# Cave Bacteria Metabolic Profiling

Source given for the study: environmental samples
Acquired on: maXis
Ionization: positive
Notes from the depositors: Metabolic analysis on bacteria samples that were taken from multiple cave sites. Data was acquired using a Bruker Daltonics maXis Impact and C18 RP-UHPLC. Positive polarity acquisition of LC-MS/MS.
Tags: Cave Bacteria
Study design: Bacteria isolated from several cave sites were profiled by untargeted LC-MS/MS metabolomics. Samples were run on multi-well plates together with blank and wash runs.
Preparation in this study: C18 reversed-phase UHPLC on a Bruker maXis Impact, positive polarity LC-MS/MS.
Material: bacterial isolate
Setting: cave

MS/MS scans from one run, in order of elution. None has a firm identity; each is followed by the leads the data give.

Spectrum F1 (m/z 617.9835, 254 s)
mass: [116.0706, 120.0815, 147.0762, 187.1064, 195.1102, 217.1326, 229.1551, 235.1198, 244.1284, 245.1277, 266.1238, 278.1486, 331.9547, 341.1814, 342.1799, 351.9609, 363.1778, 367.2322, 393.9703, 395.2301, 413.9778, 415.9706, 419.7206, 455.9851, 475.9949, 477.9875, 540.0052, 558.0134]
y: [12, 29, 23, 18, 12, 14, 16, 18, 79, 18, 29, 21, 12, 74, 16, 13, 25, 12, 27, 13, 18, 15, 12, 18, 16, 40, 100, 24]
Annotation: Small ions: 116.0706 C5H10NO2+.

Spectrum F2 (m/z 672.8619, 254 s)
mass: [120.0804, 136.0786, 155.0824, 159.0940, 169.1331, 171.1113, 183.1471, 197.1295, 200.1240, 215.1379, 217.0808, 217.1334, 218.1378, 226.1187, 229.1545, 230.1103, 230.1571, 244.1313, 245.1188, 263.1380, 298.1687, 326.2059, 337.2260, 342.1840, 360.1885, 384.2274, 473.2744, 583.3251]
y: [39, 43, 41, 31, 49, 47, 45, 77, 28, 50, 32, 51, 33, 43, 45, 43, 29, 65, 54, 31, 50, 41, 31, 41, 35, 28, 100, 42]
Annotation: No confident match or formula.

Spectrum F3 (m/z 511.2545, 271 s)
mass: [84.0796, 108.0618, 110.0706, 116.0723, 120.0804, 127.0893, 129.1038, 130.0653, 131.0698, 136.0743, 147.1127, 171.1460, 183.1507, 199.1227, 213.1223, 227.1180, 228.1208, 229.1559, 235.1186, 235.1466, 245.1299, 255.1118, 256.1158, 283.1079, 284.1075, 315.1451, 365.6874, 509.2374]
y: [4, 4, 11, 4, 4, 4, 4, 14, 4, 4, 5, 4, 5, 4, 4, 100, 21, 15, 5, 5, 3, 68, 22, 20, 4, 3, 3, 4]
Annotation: C27H35N4O6+; most likely C27H34N4O6 as [M+H]+. No structure assigned. This scan alone may not settle the call. Estimated probability 0.89.
Assigned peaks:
- 110.0706 C5H8N3+
- 120.0804 C8H10N+
- 129.1038 C6H13N2O+
- 130.0653 C9H8N+
- 147.1127 C6H15N2O2+
- 183.1507 C10H19N2O+
- 199.1227 C13H15N2+
- 213.1223 C10H17N2O3+
- 227.1180 C14H15N2O+
- 229.1559 C11H21N2O3+
- 283.1079 C16H15N2O3+

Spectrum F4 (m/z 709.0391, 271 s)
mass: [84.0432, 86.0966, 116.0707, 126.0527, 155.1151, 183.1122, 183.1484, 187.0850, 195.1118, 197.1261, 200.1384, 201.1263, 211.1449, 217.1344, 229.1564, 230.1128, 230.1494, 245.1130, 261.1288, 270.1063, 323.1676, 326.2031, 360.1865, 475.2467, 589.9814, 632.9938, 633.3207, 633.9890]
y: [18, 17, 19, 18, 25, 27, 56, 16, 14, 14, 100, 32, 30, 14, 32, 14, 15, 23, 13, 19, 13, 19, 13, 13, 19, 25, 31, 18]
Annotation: Small ions: 116.0707 C5H10NO2+, 86.0966 C5H12N+.

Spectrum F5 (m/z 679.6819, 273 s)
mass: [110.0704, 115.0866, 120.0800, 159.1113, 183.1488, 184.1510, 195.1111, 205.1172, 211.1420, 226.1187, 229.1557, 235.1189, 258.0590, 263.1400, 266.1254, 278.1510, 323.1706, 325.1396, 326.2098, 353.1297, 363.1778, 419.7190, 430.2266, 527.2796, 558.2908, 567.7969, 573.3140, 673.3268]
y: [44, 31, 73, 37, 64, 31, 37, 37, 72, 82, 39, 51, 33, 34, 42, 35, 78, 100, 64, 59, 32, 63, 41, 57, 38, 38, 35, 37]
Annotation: Small ions: 115.0866 C5H11N2O+.

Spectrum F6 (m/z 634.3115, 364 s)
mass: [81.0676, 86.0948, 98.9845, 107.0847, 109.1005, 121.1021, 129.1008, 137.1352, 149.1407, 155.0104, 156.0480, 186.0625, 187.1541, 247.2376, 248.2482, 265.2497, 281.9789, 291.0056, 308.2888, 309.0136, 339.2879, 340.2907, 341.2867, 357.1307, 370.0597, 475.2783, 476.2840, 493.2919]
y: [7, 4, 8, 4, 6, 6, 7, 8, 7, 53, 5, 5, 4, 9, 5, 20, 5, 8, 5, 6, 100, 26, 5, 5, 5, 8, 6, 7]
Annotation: Small ions: 149.1407 C5H17N4O+, 121.1021 C9H13+.

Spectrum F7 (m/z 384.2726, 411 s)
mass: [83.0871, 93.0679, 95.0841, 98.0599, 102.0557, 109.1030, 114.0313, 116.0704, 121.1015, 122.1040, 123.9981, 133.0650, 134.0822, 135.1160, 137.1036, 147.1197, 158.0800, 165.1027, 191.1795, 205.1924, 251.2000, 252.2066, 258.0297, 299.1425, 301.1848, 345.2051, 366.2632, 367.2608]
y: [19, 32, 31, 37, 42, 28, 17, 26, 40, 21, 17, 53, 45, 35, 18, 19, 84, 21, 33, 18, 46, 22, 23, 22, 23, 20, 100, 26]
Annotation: Best ion formula, uncertain: C21H38NO5+. Estimated probability 0.86.
Assigned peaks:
- 83.0871 C6H11+
- 95.0841 C7H11+
- 98.0599 C5H8NO+
- 102.0557 C4H8NO2+
- 109.1030 C8H13+
- 116.0704 C5H10NO2+
- 121.1015 C9H13+
- 133.0650 C9H9O+
- 134.0822 C5H12NO3+
- 135.1160 C10H15+
- 158.0800 C7H12NO3+
- 191.1795 C14H23+
- 251.2000 C16H27O2+
- 366.2632 C21H36NO4+

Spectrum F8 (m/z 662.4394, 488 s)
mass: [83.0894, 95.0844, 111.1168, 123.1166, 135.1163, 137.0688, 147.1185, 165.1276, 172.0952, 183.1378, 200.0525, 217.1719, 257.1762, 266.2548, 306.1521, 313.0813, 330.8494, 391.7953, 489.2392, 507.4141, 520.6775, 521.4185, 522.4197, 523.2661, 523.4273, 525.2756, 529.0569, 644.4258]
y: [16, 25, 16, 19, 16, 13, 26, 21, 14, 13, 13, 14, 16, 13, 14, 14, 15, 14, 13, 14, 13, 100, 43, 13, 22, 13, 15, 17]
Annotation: Candidate ion formulas, none certain: C34H65NO9P+, score 0.86; C36H60N3O8+, score 0.11. The first would be C34H64NO9P as [M+H]+. Under C34H65NO9P+: assigned ions: 644.4258 C34H63NO8P+, 523.4273 C32H60O3P+, 507.4141 C28H60O5P+, 257.1762 C14H25O4+, 183.1378 C11H19O2+, 172.0952 C8H14NO3+, 165.1276 C11H17O+, 147.1185 C11H15+, 135.1163 C10H15+, 123.1166 C9H15+, 111.1168 C8H15+, 95.0844 C7H11+. Neutral losses: H2O to 644.4258, C2H8NO4P to 521.4185.
